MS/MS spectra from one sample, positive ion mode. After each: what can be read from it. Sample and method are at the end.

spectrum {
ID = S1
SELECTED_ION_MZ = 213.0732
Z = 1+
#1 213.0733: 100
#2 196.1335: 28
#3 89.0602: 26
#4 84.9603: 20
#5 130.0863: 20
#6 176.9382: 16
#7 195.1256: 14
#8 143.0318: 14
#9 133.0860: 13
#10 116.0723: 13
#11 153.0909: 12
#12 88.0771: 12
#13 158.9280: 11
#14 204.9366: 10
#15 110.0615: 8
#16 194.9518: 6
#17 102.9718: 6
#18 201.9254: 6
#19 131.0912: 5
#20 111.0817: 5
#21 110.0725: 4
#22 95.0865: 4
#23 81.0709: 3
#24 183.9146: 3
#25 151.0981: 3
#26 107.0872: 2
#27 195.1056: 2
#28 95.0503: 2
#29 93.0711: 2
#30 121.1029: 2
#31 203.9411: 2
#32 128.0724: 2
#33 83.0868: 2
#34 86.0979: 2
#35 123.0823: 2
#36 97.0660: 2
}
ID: Ion formula probably C8H14NaO5+. Another ion of the same compound would help confirm this. Retention 37 s.

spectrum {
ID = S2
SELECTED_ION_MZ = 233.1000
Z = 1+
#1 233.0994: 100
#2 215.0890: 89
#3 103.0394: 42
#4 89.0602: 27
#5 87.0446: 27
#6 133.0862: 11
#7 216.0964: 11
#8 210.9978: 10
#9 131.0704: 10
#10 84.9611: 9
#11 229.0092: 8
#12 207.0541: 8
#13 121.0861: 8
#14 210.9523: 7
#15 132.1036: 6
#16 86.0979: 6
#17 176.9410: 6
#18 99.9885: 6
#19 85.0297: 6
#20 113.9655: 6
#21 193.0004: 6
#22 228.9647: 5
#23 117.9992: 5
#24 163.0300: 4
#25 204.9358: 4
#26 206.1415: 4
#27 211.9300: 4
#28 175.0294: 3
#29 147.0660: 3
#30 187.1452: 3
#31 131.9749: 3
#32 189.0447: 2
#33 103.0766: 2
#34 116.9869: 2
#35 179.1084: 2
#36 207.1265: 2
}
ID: Neutral losses: H2O to 215.0890. Small ions: 121.0861 C5H13O3+, 89.0602 C4H9O2+. Often a marker: 89.0602 (polyethylene glycol unit); isomers are possible. Retention 44 s.

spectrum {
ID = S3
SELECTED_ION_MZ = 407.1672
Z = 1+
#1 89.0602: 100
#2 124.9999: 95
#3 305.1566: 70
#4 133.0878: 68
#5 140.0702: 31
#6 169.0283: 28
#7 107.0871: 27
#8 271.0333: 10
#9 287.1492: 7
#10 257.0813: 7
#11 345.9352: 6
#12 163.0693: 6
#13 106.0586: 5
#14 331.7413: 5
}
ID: Ion formula probably C14H32O11P+. Another ion of the same compound would help confirm this. Retention 45 s.
Peak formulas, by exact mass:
89.0602 C4H9O2+
124.9999 C2H6O4P+

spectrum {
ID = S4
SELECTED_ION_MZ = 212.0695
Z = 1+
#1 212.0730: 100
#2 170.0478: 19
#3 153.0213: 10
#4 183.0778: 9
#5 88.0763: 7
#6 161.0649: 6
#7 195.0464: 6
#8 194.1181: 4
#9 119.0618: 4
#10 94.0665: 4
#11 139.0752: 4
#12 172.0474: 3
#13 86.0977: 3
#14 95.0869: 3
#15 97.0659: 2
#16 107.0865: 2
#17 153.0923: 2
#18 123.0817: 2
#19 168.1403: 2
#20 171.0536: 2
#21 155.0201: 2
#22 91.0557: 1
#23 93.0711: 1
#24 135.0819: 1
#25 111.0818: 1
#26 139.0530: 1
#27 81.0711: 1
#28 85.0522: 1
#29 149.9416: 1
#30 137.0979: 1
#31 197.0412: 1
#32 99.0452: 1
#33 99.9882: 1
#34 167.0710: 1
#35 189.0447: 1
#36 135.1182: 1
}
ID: Small ions: 167.0710 C9H11O3+, 88.0763 C4H10NO+. Retention 125 s.

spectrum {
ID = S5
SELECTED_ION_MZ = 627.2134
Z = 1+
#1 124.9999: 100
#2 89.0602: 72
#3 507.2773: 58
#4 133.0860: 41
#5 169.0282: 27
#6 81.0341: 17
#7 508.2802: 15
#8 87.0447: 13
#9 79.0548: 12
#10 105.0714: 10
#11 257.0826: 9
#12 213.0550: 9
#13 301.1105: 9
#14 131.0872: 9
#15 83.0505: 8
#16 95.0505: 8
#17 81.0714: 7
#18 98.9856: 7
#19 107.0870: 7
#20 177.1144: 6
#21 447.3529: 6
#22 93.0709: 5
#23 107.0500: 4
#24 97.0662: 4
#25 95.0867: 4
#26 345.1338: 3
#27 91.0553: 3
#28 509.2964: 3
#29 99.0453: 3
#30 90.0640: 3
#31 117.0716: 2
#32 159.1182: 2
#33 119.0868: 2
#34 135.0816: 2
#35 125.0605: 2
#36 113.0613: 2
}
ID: Small ions: 93.0709 C7H9+, 89.0602 C4H9O2+, 87.0447 C4H7O2+, 81.0341 C5H5O+, 79.0548 C6H7+. Often a marker: 89.0602 (polyethylene glycol unit); isomers are possible. Retention 131 s.

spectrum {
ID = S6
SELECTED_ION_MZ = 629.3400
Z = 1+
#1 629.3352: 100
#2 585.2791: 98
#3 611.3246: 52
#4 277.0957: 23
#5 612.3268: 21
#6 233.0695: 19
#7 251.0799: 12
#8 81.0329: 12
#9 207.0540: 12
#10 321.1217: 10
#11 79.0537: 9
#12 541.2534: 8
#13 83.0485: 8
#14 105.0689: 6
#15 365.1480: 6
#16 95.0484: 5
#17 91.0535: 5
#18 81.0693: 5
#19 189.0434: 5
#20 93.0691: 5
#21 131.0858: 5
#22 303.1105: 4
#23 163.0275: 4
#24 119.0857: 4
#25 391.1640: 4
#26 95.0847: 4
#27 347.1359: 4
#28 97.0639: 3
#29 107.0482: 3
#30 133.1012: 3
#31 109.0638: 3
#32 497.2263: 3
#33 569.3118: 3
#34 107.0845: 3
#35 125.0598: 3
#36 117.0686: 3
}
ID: Small ions: 81.0693 C6H9+, 79.0537 C6H7+. Retention 142 s.

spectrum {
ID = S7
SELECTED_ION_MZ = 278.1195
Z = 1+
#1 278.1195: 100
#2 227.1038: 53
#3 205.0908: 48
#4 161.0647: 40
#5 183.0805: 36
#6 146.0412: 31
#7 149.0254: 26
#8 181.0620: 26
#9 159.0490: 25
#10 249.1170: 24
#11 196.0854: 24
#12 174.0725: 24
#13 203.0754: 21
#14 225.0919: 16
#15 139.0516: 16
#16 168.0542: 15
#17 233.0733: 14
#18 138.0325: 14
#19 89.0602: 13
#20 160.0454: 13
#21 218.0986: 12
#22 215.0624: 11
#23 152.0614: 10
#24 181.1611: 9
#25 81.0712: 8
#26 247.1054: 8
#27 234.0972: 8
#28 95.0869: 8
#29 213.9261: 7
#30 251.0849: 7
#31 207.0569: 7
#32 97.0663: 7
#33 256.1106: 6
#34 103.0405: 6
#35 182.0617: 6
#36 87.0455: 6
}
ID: Neutral losses: C2H4O2 to 218.0986. Small ions: 89.0602 C4H9O2+. Often a marker: 89.0602 (polyethylene glycol unit); isomers are possible. Retention 142 s.

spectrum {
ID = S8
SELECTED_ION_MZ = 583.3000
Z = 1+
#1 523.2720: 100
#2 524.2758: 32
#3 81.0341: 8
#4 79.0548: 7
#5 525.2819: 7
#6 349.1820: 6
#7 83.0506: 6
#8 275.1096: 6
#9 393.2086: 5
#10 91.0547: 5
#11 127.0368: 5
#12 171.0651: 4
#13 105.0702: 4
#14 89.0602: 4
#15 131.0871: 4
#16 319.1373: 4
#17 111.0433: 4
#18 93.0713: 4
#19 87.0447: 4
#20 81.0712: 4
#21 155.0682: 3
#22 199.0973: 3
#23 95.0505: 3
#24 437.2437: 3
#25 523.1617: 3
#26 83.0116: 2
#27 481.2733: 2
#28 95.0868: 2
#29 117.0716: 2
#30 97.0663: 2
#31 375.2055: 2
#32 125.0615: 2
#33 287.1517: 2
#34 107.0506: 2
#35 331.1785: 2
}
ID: Small ions: 81.0341 C5H5O+, 79.0548 C6H7+. Retention 152 s.

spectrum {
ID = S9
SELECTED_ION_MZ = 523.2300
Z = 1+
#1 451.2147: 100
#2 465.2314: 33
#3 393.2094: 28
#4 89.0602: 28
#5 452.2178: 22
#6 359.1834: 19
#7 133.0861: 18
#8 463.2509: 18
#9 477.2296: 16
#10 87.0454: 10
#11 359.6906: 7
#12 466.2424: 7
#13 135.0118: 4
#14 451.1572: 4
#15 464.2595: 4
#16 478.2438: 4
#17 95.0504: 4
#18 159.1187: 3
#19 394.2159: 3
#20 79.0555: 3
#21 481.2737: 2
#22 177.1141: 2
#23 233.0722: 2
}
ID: Ion formula probably C28H36NaO8+. Retention 154 s.

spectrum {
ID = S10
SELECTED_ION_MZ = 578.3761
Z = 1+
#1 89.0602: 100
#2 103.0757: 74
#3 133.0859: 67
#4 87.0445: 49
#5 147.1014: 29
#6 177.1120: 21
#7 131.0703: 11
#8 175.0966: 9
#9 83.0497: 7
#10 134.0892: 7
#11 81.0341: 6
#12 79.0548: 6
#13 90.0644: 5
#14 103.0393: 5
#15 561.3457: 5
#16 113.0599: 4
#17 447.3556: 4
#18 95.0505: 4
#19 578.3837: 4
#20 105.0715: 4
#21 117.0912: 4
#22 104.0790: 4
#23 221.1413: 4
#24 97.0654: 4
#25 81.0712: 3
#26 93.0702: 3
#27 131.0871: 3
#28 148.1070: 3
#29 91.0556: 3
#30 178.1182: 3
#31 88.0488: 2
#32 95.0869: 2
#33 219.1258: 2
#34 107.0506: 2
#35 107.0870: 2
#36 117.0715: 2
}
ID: [M+NH4]+ of C25H52O13; best candidate, uncertain: COCCOCCOCCOCCOCCOCCOCCOCCOCCOCCOCCOCCO. Retention 158 s.
Peak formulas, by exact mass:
79.0548 C6H7+
81.0341 C5H5O+
83.0497 C5H7O+
87.0445 C4H7O2+
89.0602 C4H9O2+
103.0393 C4H7O3+
103.0757 C5H11O2+
113.0599 C6H9O2+
131.0703 C6H11O3+
147.1014 C7H15O3+
175.0966 C8H15O4+
Ranked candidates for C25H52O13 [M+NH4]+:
COCCOCCOCCOCCOCCOCCOCCOCCOCCOCCOCCOCCO 0.69
none of these 0.31

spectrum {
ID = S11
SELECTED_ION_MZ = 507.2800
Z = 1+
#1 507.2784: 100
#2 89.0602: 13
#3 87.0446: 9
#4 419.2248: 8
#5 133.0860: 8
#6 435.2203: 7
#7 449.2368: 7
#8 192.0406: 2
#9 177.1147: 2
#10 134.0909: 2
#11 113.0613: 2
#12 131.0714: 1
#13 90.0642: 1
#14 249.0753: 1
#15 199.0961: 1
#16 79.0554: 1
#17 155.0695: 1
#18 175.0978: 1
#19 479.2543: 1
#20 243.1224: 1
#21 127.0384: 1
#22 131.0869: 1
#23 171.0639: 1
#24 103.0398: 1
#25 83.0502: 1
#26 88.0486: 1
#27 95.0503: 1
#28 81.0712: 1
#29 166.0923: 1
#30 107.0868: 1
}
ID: Ion formula probably C24H43O11+. Retention 158 s.
Peak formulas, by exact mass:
83.0502 C5H7O+
87.0446 C4H7O2+
89.0602 C4H9O2+
103.0398 C4H7O3+
127.0384 C6H7O3+
131.0714 C6H11O3+
155.0695 C8H11O3+
199.0961 C10H15O4+
243.1224 C12H19O5+
249.0753 C13H13O5+
449.2368 C21H37O10+ (C3H6O lost)
507.2784 C24H43O11+ precursor
Ranked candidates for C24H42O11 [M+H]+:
OCCOCCOCCOCCOc1ccc(OCCOCCOCCO)c(CCOCCO)c1 0.12
OCCOCCOCCOCCOCCOCCOCCOCCOCC(O)Oc1ccccc1 0.07
OCCOCCOCCOCCOCCOCCOCCOCCOC(CO)Oc1ccccc1 0.04
none of these 0.77

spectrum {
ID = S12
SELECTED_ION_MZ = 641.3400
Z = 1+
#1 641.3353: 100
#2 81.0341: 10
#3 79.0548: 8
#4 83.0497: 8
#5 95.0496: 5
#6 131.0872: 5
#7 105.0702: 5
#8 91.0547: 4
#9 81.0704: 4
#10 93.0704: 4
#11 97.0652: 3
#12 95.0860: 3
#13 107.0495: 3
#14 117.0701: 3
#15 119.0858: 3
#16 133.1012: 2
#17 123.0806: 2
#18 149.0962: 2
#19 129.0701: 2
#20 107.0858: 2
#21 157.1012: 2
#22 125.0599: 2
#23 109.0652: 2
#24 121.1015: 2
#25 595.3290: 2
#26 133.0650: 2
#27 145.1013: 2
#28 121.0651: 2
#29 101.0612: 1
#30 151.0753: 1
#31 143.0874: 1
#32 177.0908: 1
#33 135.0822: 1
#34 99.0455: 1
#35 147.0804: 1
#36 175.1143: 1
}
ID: Small ions: 157.1012 C12H13+, 145.1013 C11H13+, 129.0701 C10H9+, 125.0599 C7H9O2+, 123.0806 C8H11O+, 121.1015 C9H13+, 121.0651 C8H9O+, 119.0858 C9H11+, 117.0701 C9H9+, 109.0652 C7H9O+, 107.0858 C8H11+, 107.0495 C7H7O+, 105.0702 C8H9+, 97.0652 C6H9O+, 95.0860 C7H11+, 95.0496 C6H7O+, 93.0704 C7H9+, 91.0547 C7H7+, 83.0497 C5H7O+, 81.0704 C6H9+, 81.0341 C5H5O+, 79.0548 C6H7+. Often a marker: 91.0547 (benzyl or tropylium); isomers are possible. Retention 165 s.

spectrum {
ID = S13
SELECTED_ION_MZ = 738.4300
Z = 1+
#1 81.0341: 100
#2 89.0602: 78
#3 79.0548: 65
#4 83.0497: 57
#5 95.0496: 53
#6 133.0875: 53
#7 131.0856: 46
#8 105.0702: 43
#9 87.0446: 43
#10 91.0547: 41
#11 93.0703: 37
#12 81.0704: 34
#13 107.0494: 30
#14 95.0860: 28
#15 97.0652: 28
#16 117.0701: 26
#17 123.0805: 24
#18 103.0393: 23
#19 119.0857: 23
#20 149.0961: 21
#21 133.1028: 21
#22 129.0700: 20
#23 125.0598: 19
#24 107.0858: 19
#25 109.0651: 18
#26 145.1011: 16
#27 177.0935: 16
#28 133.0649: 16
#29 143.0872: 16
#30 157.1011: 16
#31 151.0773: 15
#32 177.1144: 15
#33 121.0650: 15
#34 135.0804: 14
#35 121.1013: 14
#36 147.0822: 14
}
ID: Small ions: 157.1011 C12H13+, 145.1011 C11H13+, 131.0856 C10H11+, 129.0700 C10H9+, 121.1013 C9H13+, 121.0650 C8H9O+, 119.0857 C9H11+, 117.0701 C9H9+, 109.0651 C7H9O+, 107.0858 C8H11+, 107.0494 C7H7O+, 105.0702 C8H9+, 103.0393 C4H7O3+, 97.0652 C6H9O+, 95.0860 C7H11+, 95.0496 C6H7O+, 93.0703 C7H9+, 91.0547 C7H7+, 89.0602 C4H9O2+, 87.0446 C4H7O2+, 83.0497 C5H7O+, 81.0704 C6H9+, 81.0341 C5H5O+, 79.0548 C6H7+. Often a marker: 91.0547 (benzyl or tropylium), 89.0602 (polyethylene glycol unit); isomers are possible. Ranked ion formulas (unconfirmed): C35H64NO15+ (94% of fragment height). Retention 172 s.

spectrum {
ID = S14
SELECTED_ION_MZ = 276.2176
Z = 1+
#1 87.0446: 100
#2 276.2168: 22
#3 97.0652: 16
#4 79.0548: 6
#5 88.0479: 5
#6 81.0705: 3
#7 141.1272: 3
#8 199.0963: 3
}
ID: Ion formula probably C14H30NO4+. Retention 210 s.
Peak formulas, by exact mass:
79.0548 C6H7+
87.0446 C4H7O2+
97.0652 C6H9O+
276.2168 C14H30NO4+ precursor

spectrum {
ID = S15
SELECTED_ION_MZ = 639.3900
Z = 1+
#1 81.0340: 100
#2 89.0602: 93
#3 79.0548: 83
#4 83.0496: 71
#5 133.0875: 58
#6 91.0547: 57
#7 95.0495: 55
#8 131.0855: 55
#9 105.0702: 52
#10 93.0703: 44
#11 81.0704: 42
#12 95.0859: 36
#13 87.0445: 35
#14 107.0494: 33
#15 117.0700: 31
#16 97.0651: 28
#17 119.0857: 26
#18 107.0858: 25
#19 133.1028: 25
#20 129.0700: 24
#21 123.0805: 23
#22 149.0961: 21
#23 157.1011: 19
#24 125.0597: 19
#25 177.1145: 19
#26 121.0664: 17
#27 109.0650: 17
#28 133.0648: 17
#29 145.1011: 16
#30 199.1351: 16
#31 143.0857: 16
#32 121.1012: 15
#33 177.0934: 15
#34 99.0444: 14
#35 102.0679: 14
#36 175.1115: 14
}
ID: Ranked ion formulas (unconfirmed): C38H55O8+ (91% of fragment height). The first would be C38H54O8 as [M+H]+. Assuming C38H55O8+: assigned ions: 175.1115 C12H15O+, 157.1011 C12H13+, 149.0961 C10H13O+, 145.1011 C11H13+, 143.0857 C11H11+, 133.0648 C9H9O+, 131.0855 C10H11+, 129.0700 C10H9+, 125.0597 C7H9O2+, 123.0805 C8H11O+, 121.1012 C9H13+, 119.0857 C9H11+, 117.0700 C9H9+, 109.0650 C7H9O+, 107.0858 C8H11+, 107.0494 C7H7O+, 105.0702 C8H9+, 99.0444 C5H7O2+, 97.0651 C6H9O+, 95.0859 C7H11+, 95.0495 C6H7O+, 93.0703 C7H9+, 91.0547 C7H7+, 87.0445 C4H7O2+, 83.0496 C5H7O+, 81.0704 C6H9+, 81.0340 C5H5O+, 79.0548 C6H7+. Retention 222 s.

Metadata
Sample origin: Homo sapiens
MS platform: Q Exactive
Preparation in this study: Dry skin swabs extracted and analysed by LC-MS on a Q Exactive; injection and extraction blanks included.
Time: 2 days since placement
Material: skin swab, left hip (dry swab)
Clinical group: pre rupture
Data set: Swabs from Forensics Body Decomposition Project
Tags: Corpse, Swab, Decomposition
